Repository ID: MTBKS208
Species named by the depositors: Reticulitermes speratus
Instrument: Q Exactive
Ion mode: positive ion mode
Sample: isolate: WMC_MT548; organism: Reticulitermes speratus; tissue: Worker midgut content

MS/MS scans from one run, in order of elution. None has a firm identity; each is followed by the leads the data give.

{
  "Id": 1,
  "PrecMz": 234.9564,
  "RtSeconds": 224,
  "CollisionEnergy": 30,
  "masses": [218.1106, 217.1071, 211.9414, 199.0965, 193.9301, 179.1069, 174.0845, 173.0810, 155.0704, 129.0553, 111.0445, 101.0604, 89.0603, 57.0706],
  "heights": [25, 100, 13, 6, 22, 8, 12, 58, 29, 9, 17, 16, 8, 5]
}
Formula: undetermined. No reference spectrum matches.

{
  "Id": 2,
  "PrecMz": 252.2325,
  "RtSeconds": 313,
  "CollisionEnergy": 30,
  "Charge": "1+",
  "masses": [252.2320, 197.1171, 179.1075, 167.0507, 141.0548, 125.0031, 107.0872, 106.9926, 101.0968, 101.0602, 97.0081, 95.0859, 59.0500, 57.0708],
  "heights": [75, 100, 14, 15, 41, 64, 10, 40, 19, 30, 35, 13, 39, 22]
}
Formula: undetermined. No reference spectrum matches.

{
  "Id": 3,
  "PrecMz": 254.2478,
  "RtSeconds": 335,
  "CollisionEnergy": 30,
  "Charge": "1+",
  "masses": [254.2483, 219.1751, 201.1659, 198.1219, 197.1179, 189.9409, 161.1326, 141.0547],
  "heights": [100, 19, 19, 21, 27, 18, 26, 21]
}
Composition C16H32NO+; not identified further. This ion alone may not settle the call. Some main peaks are unassigned, so the spectrum may be mixed.

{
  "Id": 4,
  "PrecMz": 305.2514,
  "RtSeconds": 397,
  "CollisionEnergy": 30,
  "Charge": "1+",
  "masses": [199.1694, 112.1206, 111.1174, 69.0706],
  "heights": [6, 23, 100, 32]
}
[M+NH4]+ of C16H30O4, probably 2,2,4-Trimethyl-1,3-pentadienol diisobutyrate, CC(C)C(=O)OCC(C)(C)C(OC(=O)C(C)C)C(C)C. Class: Carboxylic acids and derivatives. What was isolated is the M+1 isotope of that ion.

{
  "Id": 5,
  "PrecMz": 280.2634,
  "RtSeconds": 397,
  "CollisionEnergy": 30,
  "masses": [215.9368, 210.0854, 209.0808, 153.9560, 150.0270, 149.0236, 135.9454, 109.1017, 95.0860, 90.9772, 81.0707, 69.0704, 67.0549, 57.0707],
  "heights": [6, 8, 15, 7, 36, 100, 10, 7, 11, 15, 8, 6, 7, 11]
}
Tentative composition C18H34NO+. This spectrum alone may not be enough to confirm it. Some main peaks are unassigned, so the spectrum may be mixed.

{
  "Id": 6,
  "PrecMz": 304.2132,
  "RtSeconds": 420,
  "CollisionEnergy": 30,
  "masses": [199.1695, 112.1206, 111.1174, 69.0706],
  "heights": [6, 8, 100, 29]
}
Formula: undetermined. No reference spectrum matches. The spectrum may be mixed.

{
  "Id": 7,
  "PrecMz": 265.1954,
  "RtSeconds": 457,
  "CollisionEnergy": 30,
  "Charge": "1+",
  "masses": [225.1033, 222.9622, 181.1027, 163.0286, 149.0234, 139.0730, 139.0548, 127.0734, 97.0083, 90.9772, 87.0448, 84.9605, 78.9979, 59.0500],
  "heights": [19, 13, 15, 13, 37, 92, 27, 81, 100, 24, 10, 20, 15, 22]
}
Formula: undetermined. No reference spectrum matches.

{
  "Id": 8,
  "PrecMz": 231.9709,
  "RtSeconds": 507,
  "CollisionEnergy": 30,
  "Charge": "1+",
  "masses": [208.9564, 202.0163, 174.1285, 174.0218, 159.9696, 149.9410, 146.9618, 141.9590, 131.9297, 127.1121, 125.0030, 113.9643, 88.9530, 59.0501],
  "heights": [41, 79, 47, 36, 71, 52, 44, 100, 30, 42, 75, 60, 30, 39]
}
Formula: undetermined. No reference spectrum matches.

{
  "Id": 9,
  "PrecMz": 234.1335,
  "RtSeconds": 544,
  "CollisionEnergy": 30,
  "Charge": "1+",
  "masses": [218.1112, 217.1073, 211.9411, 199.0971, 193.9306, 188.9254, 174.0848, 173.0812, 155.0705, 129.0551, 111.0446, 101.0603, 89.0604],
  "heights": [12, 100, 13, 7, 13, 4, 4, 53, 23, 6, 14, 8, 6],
  "assignment": ["", "C10H17O5+", "", "C10H15O4+", "", "", "", "C8H13O4+", "C8H11O3+", "C6H9O3+", "C6H7O2+", "C5H9O2+", "C4H9O2+"]
}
Likely Lactone G (AA-DEG), O=C1CCCCC(=O)OCCOCCO1 or a close isomer (C10H16O5, [M+NH4]+).
Chance of each structure for C10H16O5 [M+NH4]+: Lactone G (AA-DEG), O=C1CCCCC(=O)OCCOCCO1: 0.41; something else: 0.59

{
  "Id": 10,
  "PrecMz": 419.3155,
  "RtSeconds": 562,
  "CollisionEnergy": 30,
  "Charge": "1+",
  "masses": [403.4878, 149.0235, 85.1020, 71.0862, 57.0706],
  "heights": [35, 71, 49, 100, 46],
  "assignment": ["", "C8H5O3+", "C6H13+", "C5H11+", "C4H9+"]
}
Ion C26H43O4+, likely [M+H]+ of C26H42O4; structure open.
Chance of each structure for C26H42O4 [M+H]+: Diisononyl phthalate, CC(C)CCCCCCOC(=O)c1ccccc1C(=O)OCCCCCCC(C)C: 0.30; Bis(3,5,5-trimethylhexyl) phthalate, CC(CCOC(=O)c1ccccc1C(=O)OCCC(C)CC(C)(C)C)CC(C)(C)C: 0.08; Maxacalcitol, C=C1C(=CC=C2CCCC3(C)C2CCC3C(C)OCCC(C)(C)O)CC(O)CC1O: 0.06; bis(2,4-dimethylheptyl) benzene-1,2-dicarboxylate, CCCC(C)CC(C)COC(=O)c1ccccc1C(=O)OCC(C)CC(C)CCC: 0.04; CC(C)CCCCCCCOC(=O)c1ccccc1C(=O)OCCCCCC(C)C: 0.03; something else: 0.49

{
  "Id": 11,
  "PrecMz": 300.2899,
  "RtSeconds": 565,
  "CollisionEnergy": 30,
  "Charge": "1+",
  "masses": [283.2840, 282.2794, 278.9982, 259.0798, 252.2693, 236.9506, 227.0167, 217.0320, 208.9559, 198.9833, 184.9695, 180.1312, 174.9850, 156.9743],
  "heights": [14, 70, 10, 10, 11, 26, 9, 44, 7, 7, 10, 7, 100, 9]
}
Tentative composition C18H38NO2+. Some main peaks are unassigned, so the spectrum may be mixed.

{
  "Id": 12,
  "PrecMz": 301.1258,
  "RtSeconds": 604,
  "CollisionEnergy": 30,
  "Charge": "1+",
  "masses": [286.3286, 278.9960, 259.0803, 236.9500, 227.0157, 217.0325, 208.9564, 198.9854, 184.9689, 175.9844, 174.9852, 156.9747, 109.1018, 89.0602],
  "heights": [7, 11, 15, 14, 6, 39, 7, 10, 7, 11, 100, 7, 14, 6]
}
Precursor loses C3H6 to 259.0803. Candidate ion formulas, none certain: C12H22NaO7+ (39% of fragment height); C18H21O2S+ (38% of fragment height). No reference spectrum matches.

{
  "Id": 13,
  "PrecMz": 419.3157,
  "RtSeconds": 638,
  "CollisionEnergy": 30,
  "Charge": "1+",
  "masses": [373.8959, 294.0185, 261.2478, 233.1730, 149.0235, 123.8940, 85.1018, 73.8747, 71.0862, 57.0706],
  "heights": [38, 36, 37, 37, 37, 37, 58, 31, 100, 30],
  "assignment": ["", "", "", "", "C8H5O3+", "", "C6H13+", "", "C5H11+", "C4H9+"]
}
Tentatively Maxacalcitol, C=C1C(=CC=C2CCCC3(C)C2CCC3C(C)OCCC(C)(C)O)CC(O)CC1O or a related isomer (C26H42O4, [M+H]+).
Chance of each structure for C26H42O4 [M+H]+: Maxacalcitol, C=C1C(=CC=C2CCCC3(C)C2CCC3C(C)OCCC(C)(C)O)CC(O)CC1O: 0.48; Diisononyl phthalate, CC(C)CCCCCCOC(=O)c1ccccc1C(=O)OCCCCCCC(C)C: 0.09; Dinonyl phthalate, CCCCCCCCCOC(=O)c1ccccc1C(=O)OCCCCCCCCC: 0.04; something else: 0.39

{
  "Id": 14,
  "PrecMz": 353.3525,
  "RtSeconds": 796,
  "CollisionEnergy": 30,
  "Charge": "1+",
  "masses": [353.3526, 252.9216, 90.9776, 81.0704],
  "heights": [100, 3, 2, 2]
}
Tentative composition C22H45N2O+. This ion alone may not settle the call.

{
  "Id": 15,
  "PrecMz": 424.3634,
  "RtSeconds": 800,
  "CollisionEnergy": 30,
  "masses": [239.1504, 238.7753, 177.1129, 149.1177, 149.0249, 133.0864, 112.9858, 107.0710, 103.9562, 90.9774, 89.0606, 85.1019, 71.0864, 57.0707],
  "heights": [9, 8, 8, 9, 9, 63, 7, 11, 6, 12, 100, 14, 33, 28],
  "assignment": ["C10H23O6+", "", "", "C7H17O3+", "", "", "", "C4H11O3+", "", "", "", "C6H13+", "C5H11+", "C4H9+"]
}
Tentatively Laureth-5, CCCCCCCCCCCCOCCOCCOCCOCCOCCO or a related isomer (C22H46O6, [M+NH4]+).
Chance of each structure for C22H46O6 [M+NH4]+: Laureth-5, CCCCCCCCCCCCOCCOCCOCCOCCOCCO: 0.66; CCCCCC(C)CCCCCOCCOCCOCCOCCOCCO: 0.07; CCCCCCCCC(C)CCOCCOCCOCCOCCOCCO: 0.06; CCCCCCC(C)CCCCOCCOCCOCCOCCOCCO: 0.03; something else: 0.18

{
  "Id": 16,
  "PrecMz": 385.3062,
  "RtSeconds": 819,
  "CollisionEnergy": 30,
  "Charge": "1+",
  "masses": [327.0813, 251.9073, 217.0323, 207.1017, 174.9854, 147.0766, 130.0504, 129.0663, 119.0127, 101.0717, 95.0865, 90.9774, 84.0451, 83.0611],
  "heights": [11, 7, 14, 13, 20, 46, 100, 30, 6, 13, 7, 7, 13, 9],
  "assignment": ["", "", "", "C12H15O3+", "", "C5H11N2O3+", "C5H8NO3+", "C5H9N2O2+", "", "C4H9N2O+", "C7H11+", "", "C4H6NO+", "C4H7N2+"]
}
Tentatively Gln-C16:0, CCCCCCCCCCCCCCCC(=O)NC(CCC(N)=O)C(=O)O or a related isomer (C21H40N2O4, [M+H]+).
Chance of each structure for C21H40N2O4 [M+H]+: Gln-C16:0, CCCCCCCCCCCCCCCC(=O)NC(CCC(N)=O)C(=O)O: 0.57; something else: 0.43

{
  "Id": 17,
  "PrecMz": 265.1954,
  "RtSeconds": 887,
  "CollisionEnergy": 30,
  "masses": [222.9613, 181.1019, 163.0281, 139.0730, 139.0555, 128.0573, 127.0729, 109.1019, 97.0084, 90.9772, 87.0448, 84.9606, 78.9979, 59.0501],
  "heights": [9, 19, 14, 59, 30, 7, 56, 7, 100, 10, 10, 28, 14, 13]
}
Formula: undetermined. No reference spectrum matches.

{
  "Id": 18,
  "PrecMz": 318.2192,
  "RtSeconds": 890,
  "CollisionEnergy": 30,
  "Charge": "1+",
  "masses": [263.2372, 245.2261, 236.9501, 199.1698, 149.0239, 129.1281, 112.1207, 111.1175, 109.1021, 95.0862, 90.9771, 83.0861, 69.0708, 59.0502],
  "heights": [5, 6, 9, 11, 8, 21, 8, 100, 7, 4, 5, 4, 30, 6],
  "assignment": ["C18H31O+", "C18H29+", "", "", "", "C8H17O+", "", "C8H15+", "C8H13+", "C7H11+", "", "C6H11+", "C5H9+", "C3H7O+"]
}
A weak lead: FA 18:2 amide, C18H33NO, [M+K]+. This ion alone may not settle the call.

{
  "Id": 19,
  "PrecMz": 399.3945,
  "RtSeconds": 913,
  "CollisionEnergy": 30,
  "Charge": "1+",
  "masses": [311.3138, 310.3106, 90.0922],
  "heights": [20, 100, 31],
  "assignment": ["", "C20H40NO+", "C4H12NO+"]
}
Tentatively CCCCCCCCCCCCCCCCC(=O)NCCC[N+](C)(C)CCO or a related isomer (C24H51N2O2, [M]+). Class: Fatty Acyls.
Chance of each structure: 2-hydroxyethyl-dimethyl-[2-(octadecanoylamino)ethyl]azanium, CCCCCCCCCCCCCCCCCC(=O)NCC[N+](C)(C)CCO as [M]+: 0.12; CCCCCCCCCCCCCCCCC(=O)NCCC[N+](C)(C)CCO as [M]+: 0.11; N-[2-[ethyl(2-hydroxyethyl)amino]ethyl]octadecanamide, CCCCCCCCCCCCCCCCCC(=O)NCCN(CC)CCO as [M+H]+: 0.03; something else: 0.74

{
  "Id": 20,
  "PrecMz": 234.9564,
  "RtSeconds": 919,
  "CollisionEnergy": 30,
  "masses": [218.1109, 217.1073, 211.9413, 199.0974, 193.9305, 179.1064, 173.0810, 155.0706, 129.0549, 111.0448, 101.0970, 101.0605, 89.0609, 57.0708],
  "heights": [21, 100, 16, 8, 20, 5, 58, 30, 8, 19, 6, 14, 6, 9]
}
Formula: undetermined. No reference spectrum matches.

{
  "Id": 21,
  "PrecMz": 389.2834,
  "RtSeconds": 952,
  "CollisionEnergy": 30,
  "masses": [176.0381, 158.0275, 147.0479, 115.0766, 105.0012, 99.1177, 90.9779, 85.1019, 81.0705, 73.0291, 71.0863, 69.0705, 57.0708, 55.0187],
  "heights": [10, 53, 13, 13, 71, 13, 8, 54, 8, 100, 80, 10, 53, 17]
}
Formula: undetermined. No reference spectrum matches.

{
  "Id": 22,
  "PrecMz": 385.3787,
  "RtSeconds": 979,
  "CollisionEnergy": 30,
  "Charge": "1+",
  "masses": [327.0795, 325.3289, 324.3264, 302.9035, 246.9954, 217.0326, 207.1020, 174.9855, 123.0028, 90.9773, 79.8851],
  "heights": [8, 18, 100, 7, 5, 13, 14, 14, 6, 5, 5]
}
Candidate ion formulas, none certain: C23H49N2O2+ (25% of fragment height). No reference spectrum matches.

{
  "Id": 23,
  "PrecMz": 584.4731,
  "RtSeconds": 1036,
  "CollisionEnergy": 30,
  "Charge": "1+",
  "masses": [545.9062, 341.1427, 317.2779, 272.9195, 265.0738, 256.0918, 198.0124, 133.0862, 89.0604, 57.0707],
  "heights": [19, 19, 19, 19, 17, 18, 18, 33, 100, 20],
  "assignment": ["", "", "", "", "", "", "", "C6H13O3+", "C4H9O2+", "C4H9+"]
}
Tentatively CCCCCCCCCCCCCCOCCOCCOCCOCCOCCOCCOCCOCCO or a related isomer (C30H62O9, [M+NH4]+).
Chance of each structure for C30H62O9 [M+NH4]+: CCCCCCCCCCCCCCOCCOCCOCCOCCOCCOCCOCCOCCO: 0.42; CCCCCCCCOCCOCCOCCOCCOCCOCCOCCOCCOCCCCCC: 0.12; CCCCCCCOCCOCCOCCOCCOCCOCCOCCOCCOCCCCCCC: 0.12; something else: 0.34

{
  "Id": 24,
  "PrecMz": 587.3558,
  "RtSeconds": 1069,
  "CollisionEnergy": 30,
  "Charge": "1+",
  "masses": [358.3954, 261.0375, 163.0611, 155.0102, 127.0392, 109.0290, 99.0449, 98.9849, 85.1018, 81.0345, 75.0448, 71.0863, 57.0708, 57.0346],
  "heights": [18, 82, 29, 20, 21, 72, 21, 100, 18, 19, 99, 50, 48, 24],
  "assignment": ["", "C6H14O9P+", "C6H11O5+", "C3H8O5P+", "C6H7O3+", "C6H5O2+", "C5H7O2+", "H4O4P+", "C6H13+", "C5H5O+", "C3H7O2+", "C5H11+", "C4H9+", "C3H5O+"]
}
Ion C27H56O11P+, likely [M+H]+ of C27H55O11P; structure open.

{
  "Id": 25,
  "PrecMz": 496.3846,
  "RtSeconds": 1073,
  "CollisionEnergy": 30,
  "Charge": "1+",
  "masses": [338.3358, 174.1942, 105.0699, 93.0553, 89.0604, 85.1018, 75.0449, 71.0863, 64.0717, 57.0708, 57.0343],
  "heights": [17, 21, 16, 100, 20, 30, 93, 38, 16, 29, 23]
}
Formula: undetermined. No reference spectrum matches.

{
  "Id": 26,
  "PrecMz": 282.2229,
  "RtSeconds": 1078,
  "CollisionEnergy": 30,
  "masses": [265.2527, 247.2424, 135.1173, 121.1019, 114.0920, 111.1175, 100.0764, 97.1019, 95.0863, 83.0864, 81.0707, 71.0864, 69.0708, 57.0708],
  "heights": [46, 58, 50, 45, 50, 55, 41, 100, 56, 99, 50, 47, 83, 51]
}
Formula: undetermined. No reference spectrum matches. The spectrum may be mixed.

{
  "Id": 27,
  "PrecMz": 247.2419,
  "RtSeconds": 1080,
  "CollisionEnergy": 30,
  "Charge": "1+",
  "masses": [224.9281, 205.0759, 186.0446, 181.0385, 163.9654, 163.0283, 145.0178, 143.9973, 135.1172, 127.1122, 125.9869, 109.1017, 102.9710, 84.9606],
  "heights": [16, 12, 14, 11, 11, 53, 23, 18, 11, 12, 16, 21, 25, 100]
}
Formula: undetermined. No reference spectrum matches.

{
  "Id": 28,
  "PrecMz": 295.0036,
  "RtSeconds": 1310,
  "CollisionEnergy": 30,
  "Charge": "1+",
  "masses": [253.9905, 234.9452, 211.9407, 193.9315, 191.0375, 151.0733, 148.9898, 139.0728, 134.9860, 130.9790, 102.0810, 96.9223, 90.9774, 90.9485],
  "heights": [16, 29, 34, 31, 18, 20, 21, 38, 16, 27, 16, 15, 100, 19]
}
Reads as inorganic or metal-containing ion.

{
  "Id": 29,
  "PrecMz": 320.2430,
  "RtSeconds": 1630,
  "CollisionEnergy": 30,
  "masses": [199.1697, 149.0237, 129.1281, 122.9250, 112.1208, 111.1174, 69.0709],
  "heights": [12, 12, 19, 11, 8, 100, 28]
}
Candidate ion formulas, none certain: C16H34NO5+ (48% of fragment height). If C16H34NO5+: assigned ions: 199.1697 C12H23O2+, 129.1281 C8H17O+, 111.1174 C8H15+, 69.0709 C5H9+. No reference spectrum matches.
